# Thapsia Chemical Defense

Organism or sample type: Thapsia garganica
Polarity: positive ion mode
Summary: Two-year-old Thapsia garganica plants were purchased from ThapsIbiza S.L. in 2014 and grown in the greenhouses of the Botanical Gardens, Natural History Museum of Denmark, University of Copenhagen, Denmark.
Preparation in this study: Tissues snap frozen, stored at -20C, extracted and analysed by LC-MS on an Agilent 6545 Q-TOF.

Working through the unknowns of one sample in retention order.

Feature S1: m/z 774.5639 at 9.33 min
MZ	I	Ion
60.044	418	C2H6NO+
88.075	462	C4H10NO+
89.078	29
101.071	83
102.091	999	C5H12NO+
102.130	72
774.568	364	precursor
Annotation?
Likely the lipid PS 36:0 (C42H82NO10P, [M+H-H2O]+). This scan alone may not settle the call.

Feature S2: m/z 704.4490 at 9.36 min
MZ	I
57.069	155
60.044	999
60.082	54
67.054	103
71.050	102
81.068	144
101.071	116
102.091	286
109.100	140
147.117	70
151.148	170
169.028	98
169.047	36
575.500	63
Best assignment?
Small ions: 151.148 C11H19+, 147.117 C11H15+, 109.100 C8H13+, 101.071 C4H9N2O+, 71.050 C4H7O+, 67.054 C5H7+, 60.044 C2H6NO+, 57.069 C4H9+.

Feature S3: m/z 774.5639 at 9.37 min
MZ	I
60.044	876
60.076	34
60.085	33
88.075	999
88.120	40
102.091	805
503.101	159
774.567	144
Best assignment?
Small ions: 88.075 C4H10NO+, 60.044 C2H6NO+.

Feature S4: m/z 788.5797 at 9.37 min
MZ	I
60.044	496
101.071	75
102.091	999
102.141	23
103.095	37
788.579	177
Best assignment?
Small ions: 101.071 C4H9N2O+, 60.044 C2H6NO+.

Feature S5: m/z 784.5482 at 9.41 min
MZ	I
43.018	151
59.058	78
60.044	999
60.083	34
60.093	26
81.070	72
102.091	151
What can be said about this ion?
Small ions: 81.070 C6H9+, 60.044 C2H6NO+, 43.018 C2H3O+.

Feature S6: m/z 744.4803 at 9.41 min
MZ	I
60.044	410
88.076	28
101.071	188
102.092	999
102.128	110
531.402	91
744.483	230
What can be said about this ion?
Small ions: 102.128 C6H16N+, 102.092 C5H12NO+, 101.071 C4H9N2O+, 60.044 C2H6NO+.

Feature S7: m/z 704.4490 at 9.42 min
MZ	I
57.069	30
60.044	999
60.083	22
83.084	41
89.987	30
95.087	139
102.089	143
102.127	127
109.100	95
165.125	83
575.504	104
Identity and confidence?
Small ions: 102.127 C6H16N+, 60.044 C2H6NO+.

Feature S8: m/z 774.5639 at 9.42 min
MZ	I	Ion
56.050	79	C3H6N+
60.043	742	C2H6NO+
60.084	24
87.045	173
87.074	25
88.075	999	C4H10NO+
101.071	81
102.092	265	C5H12NO+
102.136	24
678.434	48
769.634	23
774.557	245	precursor
Best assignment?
Likely the lipid PS 36:0 (C42H82NO10P, [M+H-H2O]+). This scan alone may not settle the call.
